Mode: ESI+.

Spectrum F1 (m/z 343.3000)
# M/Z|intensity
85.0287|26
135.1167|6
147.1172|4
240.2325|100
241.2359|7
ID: Fragments with one fitting formula: 135.1167 C10H15+, 85.0287 C4H5O2+. Formula: undetermined. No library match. It comes off at 4.9 min.

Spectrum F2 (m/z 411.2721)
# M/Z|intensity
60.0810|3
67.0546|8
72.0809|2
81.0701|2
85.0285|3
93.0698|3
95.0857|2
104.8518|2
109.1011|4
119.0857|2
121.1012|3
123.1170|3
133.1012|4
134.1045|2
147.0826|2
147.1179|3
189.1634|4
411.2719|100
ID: Fragments with one fitting formula: 133.1012 C10H13+, 123.1170 C9H15+, 121.1012 C9H13+, 119.0857 C9H11+, 109.1011 C8H13+, 95.0857 C7H11+, 93.0698 C7H9+, 85.0285 C4H5O2+, 81.0701 C6H9+, 72.0809 C4H10N+, 67.0546 C5H7+, 60.0810 C3H10N+. Formula: undetermined. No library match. It comes off at 5.1 min.

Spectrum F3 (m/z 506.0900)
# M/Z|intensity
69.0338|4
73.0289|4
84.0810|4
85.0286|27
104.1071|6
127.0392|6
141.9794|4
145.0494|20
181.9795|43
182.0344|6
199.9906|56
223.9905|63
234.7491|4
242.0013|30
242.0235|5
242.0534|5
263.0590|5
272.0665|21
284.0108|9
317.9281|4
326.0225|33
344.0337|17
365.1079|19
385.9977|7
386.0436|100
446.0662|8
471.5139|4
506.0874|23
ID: Fragments with one fitting formula: 127.0392 C6H7O3+, 104.1071 C5H14NO+, 85.0286 C4H5O2+. Formula: undetermined. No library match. It comes off at 0.3 min.

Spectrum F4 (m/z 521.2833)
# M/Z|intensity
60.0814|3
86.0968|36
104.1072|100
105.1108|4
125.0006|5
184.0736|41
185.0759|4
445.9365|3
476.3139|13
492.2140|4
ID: Fragments with one fitting formula: 104.1072 C5H14NO+, 86.0968 C5H12N+. Formula candidates: C25H42N2NaO8+ (59% of fragment height). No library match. It comes off at 5.8 min.

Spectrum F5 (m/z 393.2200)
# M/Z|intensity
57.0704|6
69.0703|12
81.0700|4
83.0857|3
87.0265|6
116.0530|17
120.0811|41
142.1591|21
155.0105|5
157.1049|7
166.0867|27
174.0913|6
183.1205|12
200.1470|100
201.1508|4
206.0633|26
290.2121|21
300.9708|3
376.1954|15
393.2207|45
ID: Formula candidates: C21H33N2O3S+ (95% of fragment height). If right, neutral C21H32N2O3S, [M+H]+. Assuming C21H33N2O3S+: fragment formulas: 376.1954 C21H30NO3S+, 290.2121 C18H28NO2+, 206.0633 C11H12NOS+, 200.1470 C11H22NS+, 183.1205 C11H19S+, 174.0913 C11H12NO+, 166.0867 C9H12NO2+, 157.1049 C9H17S+, 142.1591 C9H20N+, 120.0811 C8H10N+, 116.0530 C5H10NS+, 87.0265 C4H7S+, 81.0700 C6H9+, 69.0703 C5H9+, 57.0704 C4H9+. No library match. It comes off at 6.5 min.

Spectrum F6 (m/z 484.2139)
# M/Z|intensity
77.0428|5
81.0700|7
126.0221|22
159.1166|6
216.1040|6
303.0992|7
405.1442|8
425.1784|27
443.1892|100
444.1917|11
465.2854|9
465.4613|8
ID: Fragments with one fitting formula: 159.1166 C12H15+, 81.0700 C6H9+. Formula: undetermined. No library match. It comes off at 4.6 min.

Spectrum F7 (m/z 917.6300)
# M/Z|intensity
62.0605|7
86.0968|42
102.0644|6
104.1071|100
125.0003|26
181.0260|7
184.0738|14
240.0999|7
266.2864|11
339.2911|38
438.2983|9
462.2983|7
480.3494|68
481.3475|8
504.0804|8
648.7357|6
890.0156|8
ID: Fragments with one fitting formula: 104.1071 C5H14NO+, 86.0968 C5H12N+, 62.0605 C2H8NO+. Formula: undetermined. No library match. It comes off at 6.4 min.

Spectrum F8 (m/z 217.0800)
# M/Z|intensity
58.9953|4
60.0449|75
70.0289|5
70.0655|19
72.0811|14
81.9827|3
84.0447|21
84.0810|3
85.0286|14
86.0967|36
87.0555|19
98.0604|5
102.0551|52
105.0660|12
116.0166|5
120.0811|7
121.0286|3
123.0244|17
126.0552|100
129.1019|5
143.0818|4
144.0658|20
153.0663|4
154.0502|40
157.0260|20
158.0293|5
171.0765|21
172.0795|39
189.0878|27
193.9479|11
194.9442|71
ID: Fragments with one fitting formula: 171.0765 C7H11N2O3+, 105.0660 C3H9N2O2+, 102.0551 C4H8NO2+, 87.0555 C3H7N2O+, 60.0449 C2H6NO+. Formula: undetermined. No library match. It comes off at 0.8 min.

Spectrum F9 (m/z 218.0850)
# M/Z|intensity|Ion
58.9955|12|C2H3S+ (loss of C7H13NO3)
60.0448|7|C2H6NO+ (loss of C7H10O2S)
70.0655|6|C4H8N+ (loss of C5H8O3S)
72.0811|6|C4H10N+ (loss of C5H6O3S)
86.0966|92|C5H12N+ (loss of C4H4O3S)
86.9900|9|C3H3OS+ (loss of C6H13NO2)
104.0164|13|C3H6NOS+ (loss of C6H10O2)
116.0166|24|C4H6NOS+ (loss of C5H10O2)
132.1023|9|C6H14NO2+ (loss of C3H2OS)
172.0793|100|C8H14NOS+ (loss of CH2O2)
172.9526|5|
194.9437|32|
ID: Tentative composition C9H16NO3S+. It comes off at 0.7 min.

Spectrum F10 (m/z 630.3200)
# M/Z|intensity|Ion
55.0547|3|
56.0501|4|
70.0655|100|C4H8N+
71.0691|4|
72.0811|47|C4H10N+
74.0604|4|C3H8NO+
84.0443|21|C4H6NO+
84.0810|30|C5H10N+
86.0966|70|C5H12N+
87.0997|3|
101.0709|22|C4H9N2O+
102.0551|6|C4H8NO2+
110.0716|14|C5H8N3+
115.0868|4|C5H11N2O+
120.0811|24|C8H10N+
129.1030|22|C6H13N2O+
130.0511|4|
130.1055|3|
136.0760|53|C8H10NO+
159.0919|5|C10H11N2+
169.1340|5|C9H17N2O+
181.0981|26|
183.1491|13|C10H19N2O+
240.0973|3|
275.1038|4|
292.1296|17|
339.2003|4|
420.1890|5|
ID: Tentative composition C28H45N7NaO8+. Another ion of the same compound would help confirm this. It comes off at 3.3 min.

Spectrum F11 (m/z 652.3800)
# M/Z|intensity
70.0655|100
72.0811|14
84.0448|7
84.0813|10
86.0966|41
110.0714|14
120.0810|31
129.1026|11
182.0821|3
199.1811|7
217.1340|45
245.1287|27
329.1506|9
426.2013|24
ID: Fragments with one fitting formula: 129.1026 C6H13N2O+, 120.0810 C8H10N+, 110.0714 C5H8N3+, 86.0966 C5H12N+, 84.0813 C5H10N+, 84.0448 C4H6NO+, 72.0811 C4H10N+, 70.0655 C4H8N+. Formula candidates: C33H54N3O10+ (96% of fragment height). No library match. It comes off at 3.7 min.

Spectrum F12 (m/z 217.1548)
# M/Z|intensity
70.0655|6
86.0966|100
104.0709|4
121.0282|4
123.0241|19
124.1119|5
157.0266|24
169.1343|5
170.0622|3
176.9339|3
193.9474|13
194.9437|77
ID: Composition C10H21N2O3+; not identified further. A better scan would help confirm this. Much of the strong signal is not assigned to this ion. It comes off at 1.1 min.

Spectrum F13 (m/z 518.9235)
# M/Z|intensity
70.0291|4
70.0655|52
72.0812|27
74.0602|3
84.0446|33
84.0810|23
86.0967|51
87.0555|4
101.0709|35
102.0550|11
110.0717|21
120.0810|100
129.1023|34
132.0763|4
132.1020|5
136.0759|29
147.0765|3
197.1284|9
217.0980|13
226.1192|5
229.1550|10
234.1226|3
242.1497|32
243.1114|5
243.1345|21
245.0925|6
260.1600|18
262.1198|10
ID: Fragments with one fitting formula: 136.0759 C8H10NO+, 132.1020 C6H14NO2+, 129.1023 C6H13N2O+, 120.0810 C8H10N+, 110.0717 C5H8N3+, 102.0550 C4H8NO2+, 101.0709 C4H9N2O+, 86.0967 C5H12N+, 84.0810 C5H10N+, 84.0446 C4H6NO+, 72.0812 C4H10N+, 70.0655 C4H8N+. Formula: undetermined. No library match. It comes off at 2.5 min.

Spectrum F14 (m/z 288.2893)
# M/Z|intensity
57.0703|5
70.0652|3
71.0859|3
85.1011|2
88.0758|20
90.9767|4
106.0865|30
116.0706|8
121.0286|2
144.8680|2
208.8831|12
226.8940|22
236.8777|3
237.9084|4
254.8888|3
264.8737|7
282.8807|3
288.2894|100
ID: Composition C17H38NO2+; not identified further. It comes off at 5.1 min.

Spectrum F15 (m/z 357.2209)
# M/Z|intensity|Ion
67.0547|5|C5H7+
69.0704|5|C5H9+
71.0859|6|C5H11+
79.0544|10|C6H7+
81.0703|23|C6H9+
86.0060|6|C3H4NS+
86.0966|39|C5H12N+
92.0173|4|
93.0702|7|C7H9+
95.0856|10|C7H11+
104.1074|5|C5H14NO+
121.1012|7|C9H13+
123.1172|5|C9H15+
132.1025|7|C6H14NO2+
132.8621|4|
140.1072|37|C8H14NO+
140.1434|27|C9H18N+
152.1439|8|C10H18N+
155.0892|32|C9H15S+
168.1023|5|C9H14NO2+ (loss of C9H19NOS)
172.0801|22|C8H14NOS+ (loss of C10H19NO2)
186.1131|22|C9H16NO3+ (loss of C9H17NS)
198.1316|100|C11H20NS+ (loss of C7H13NO3)
233.0958|7|C9H17N2O3S+ (loss of C9H16)
245.0963|5|C10H17N2O3S+ (loss of C8H16)
254.2121|17|C15H28NO2+ (loss of C3H5NOS)
357.2218|68|C18H33N2O3S+ (precursor)
ID: Tentative composition C18H33N2O3S+. It comes off at 6.1 min.

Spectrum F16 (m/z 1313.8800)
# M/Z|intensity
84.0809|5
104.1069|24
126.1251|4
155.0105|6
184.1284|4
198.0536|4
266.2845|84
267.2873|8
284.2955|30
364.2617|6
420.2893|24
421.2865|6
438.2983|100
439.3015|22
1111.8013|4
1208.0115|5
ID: Fragments with one fitting formula: 104.1069 C5H14NO+, 84.0809 C5H10N+. Formula: undetermined. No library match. It comes off at 6.4 min.

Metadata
Organism: Mus musculus
Instrument: Q Exactive
Preparation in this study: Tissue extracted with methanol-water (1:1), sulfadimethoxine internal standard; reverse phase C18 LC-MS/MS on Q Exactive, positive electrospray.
Extract: methanol-water (1:1)
Method: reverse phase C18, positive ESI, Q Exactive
Title: ABX 3D Mouse Plates 1-16
MassIVE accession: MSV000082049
